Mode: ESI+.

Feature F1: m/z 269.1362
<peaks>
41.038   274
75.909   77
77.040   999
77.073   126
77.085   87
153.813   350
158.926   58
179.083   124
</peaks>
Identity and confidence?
Ion formula probably C12H22NaO5+. Another ion of the same compound would help confirm this. It comes off at 1.6 min.

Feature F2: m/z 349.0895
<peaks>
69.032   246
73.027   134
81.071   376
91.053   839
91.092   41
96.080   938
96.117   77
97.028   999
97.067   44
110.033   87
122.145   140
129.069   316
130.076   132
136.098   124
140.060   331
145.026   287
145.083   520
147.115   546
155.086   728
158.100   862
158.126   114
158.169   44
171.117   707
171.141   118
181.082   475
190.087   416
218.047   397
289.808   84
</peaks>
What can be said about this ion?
[M+Na]+ of C15H18O8; probably O=C(O)C=Cc1ccccc1OC1OC(CO)C(O)C(O)C1O or a near isomer. A better scan would help confirm this. It comes off at 1.4 min.
Chance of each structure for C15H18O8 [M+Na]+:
O=C(O)C=Cc1ccccc1OC1OC(CO)C(O)C(O)C1O 0.40
O=C(O)C(=Cc1ccccc1)OC1OC(CO)C(O)C(O)C1O 0.07
O=C(O)C=Cc1ccc(OC2OC(CO)C(O)C(O)C2O)cc1 0.05
Coumaroyl Hexoside, O=C(C=Cc1ccc(O)cc1)OC1OC(CO)C(O)C(O)C1O 0.03
O=C(C=Cc1ccccc1O)OC1OC(CO)C(O)C(O)C1O 0.03
none of these 0.42
Annotated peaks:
181.082: C8H14NaO3+
155.086: C12H11+
145.026: C7H6NaO2+
129.069: C10H9+
97.028: C5H5O2+
91.053: C7H7+
81.071: C6H9+
69.032: C4H5O+

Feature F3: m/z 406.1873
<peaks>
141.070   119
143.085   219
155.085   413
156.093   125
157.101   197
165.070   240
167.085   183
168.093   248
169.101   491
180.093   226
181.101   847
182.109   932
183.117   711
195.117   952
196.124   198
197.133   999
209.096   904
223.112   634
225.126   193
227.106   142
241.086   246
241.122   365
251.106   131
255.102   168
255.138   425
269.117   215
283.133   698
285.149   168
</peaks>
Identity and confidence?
Reads as calcium adduct ion (CaC17H34O8+). It comes off at 1.7 min.

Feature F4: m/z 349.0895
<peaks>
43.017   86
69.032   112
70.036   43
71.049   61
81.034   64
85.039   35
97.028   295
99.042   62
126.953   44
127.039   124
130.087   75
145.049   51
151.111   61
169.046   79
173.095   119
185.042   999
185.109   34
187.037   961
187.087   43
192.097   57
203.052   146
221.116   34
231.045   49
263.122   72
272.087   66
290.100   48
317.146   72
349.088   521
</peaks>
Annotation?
Likely formula C15H18O8 ([M+Na]+, ion C15H18NaO8+). It comes off at 1.4 min.
Chance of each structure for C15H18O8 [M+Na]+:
O=C(O)C(=Cc1ccccc1)OC1OC(CO)C(O)C(O)C1O 0.09
O=C(O)C=Cc1ccccc1OC1OC(CO)C(O)C(O)C1O 0.04
none of these 0.87
Annotated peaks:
349.088: C15H18NaO8+ (precursor)
203.052: C6H12NaO6+
187.037: C9H8NaO3+
185.042: C6H10NaO5+
173.095: C12H13O+
169.046: C6H10NaO4+
151.111: C10H15O+
145.049: C6H9O4+
127.039: C6H7O3+
99.042: C3H8NaO2+
97.028: C5H5O2+
81.034: C5H5O+
71.049: C4H7O+
69.032: C4H5O+
43.017: C2H3O+

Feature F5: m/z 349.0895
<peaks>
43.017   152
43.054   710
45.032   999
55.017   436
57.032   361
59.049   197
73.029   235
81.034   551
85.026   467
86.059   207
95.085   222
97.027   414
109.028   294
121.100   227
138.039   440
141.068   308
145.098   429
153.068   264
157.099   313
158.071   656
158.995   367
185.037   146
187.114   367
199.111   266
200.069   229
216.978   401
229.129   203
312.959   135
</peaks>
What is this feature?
By mass alone: 95.085 C7H11+, 86.059 C4H8NO+, 73.029 C3H5O2+, 59.049 C3H7O+, 57.032 C3H5O+, 55.017 C3H3O+, 45.032 C2H5O+, 43.054 C3H7+, 43.017 C2H3O+. It comes off at 1.4 min.

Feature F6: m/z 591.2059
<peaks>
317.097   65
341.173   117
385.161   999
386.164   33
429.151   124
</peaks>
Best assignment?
Ion formula probably C27H36NaO13+. Another ion of the same compound would help confirm this. It comes off at 1.6 min.
Annotated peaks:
429.151: C21H26NaO8+

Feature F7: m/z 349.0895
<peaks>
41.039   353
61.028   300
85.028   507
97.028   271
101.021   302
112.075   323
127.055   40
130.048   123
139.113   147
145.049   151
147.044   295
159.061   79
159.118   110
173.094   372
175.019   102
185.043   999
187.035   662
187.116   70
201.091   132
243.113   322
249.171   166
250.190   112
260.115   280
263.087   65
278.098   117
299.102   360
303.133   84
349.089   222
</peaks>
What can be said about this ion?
Likely formula C15H18O8 ([M+Na]+, ion C15H18NaO8+). It comes off at 1.4 min.
Annotated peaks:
349.089: C15H18NaO8+ (precursor)
263.087: C12H16NaO5+ (C3H2O3 lost)
201.091: C13H13O2+
187.035: C9H8NaO3+
185.043: C8H9O5+
173.094: C10H14NaO+
159.061: C5H12NaO4+
147.044: C9H7O2+
145.049: C6H9O4+
127.055: C10H7+
101.021: C2H6NaO3+
97.028: C5H5O2+
85.028: C4H5O2+
61.028: C2H5O2+
41.039: C3H5+

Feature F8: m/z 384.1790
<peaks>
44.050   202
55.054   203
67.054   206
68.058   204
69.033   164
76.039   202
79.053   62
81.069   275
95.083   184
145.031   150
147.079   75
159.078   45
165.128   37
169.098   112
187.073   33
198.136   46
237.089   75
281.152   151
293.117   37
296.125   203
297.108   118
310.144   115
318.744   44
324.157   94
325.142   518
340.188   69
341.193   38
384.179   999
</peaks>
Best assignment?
Losses from the precursor: CO2 to 340.188, C2H4O2 to 324.157. By mass alone: 165.128 C11H17O+, 76.039 C2H6NO2+, 67.054 C5H7+, 55.054 C4H7+, 44.050 C2H6N+. It comes off at 1.7 min.

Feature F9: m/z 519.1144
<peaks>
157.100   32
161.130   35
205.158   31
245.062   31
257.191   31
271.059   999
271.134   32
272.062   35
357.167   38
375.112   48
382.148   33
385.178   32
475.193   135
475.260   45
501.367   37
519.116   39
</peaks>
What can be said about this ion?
Ion formula probably C24H23O13+. It comes off at 1.6 min.
Chance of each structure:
Pelargonidin 3-O-(6-O-malonyl-glucoside), O=C(O)CC(=O)OCC1OC(Oc2cc3c(O)cc(O)cc3[o+]c2-c2ccc(O)cc2)C(O)C(O)C1O as [M]+ 0.19
Malonylgenistin, O=C(O)CC(=O)OCC1OC(Oc2cc(O)c3c(=O)c(-c4ccc(O)cc4)coc3c2)C(O)C(O)C1O as [M+H]+ 0.03
none of these 0.78
Annotated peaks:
519.116: C24H23O13+ (precursor)
271.059: C15H11O5+

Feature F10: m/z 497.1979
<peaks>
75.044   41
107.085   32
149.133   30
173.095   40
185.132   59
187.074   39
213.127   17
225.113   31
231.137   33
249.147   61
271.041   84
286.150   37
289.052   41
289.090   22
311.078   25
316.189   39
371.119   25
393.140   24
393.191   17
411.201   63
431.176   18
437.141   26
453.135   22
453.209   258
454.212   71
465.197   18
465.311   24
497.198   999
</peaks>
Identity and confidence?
Ion formula probably C22H34NaO11+. It comes off at 1.5 min.
Annotated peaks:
497.198: C22H34NaO11+ (precursor)
453.209: C21H34NaO9+ (CO2 lost)
453.135: C19H26NaO11+ (C3H8 lost)
437.141: C19H26NaO10+ (C3H8O lost)
411.201: C21H31O8+ (CH3NaO3 lost)
393.191: C21H29O7+
393.140: C16H25O11+
289.052: C9H14NaO9+
271.041: C9H12NaO8+
249.147: C15H21O3+
231.137: C15H19O2+
225.113: C12H17O4+
213.127: C15H17O+
187.074: C12H11O2+
185.132: C14H17+
173.095: C12H13O+
149.133: C11H17+
107.085: C8H11+
75.044: C3H7O2+

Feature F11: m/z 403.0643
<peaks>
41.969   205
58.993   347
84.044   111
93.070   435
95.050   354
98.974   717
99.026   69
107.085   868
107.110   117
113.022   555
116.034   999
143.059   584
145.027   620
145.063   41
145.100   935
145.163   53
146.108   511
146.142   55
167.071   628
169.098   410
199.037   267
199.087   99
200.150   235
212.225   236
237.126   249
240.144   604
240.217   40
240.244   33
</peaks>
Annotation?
Likely formula C17H16O10 ([M+Na]+, ion C17H16NaO10+). A better scan would help confirm this. It comes off at 1.6 min.
Annotated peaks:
199.037: C10H8NaO3+
167.071: C9H11O3+
146.108: C11H14+•
145.100: C11H13+
145.027: C9H5O2+
113.022: C5H5O3+
107.085: C8H11+
95.050: C6H7O+
93.070: C7H9+

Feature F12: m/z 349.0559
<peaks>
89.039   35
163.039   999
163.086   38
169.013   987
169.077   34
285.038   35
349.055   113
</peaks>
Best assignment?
Likely formula C16H12O9 ([M+H]+, ion C16H13O9+). It comes off at 1.6 min.
Annotated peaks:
349.055: C16H13O9+ (precursor)
169.013: C7H5O5+
163.039: C9H7O3+

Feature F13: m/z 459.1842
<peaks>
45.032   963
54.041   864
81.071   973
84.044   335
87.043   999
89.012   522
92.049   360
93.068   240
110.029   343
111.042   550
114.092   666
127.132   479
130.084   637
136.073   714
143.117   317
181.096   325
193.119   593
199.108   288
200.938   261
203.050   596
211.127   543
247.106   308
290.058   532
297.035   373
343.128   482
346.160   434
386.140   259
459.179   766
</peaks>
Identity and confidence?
The ion is C19H32NaO11+. A better scan would help confirm this. It comes off at 1.4 min.

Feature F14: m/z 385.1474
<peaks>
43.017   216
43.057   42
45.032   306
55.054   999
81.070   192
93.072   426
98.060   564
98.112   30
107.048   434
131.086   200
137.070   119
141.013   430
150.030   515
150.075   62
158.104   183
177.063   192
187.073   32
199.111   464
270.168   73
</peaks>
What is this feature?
Likely formula C16H26O9 ([M+Na]+, ion C16H26NaO9+). Another ion of the same compound would help confirm this. It comes off at 1.4 min.
Annotated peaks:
199.111: C14H15O+
150.030: C8H6O3+•
131.086: C10H11+
107.048: C7H7O+
81.070: C6H9+
55.054: C4H7+
45.032: C2H5O+
43.017: C2H3O+

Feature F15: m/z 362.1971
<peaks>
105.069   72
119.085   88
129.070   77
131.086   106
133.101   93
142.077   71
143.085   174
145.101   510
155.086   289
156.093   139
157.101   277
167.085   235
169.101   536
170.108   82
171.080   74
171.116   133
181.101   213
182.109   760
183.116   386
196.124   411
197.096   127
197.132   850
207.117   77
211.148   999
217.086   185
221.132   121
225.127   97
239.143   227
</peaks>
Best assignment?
Reads as calcium adduct ion (CaC16H34O6+). It comes off at 1.8 min.

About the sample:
Organism: Thapsia garganica
Preparation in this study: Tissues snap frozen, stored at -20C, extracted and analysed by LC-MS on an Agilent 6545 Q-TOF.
Study: Thapsia Chemical Defense
Keywords: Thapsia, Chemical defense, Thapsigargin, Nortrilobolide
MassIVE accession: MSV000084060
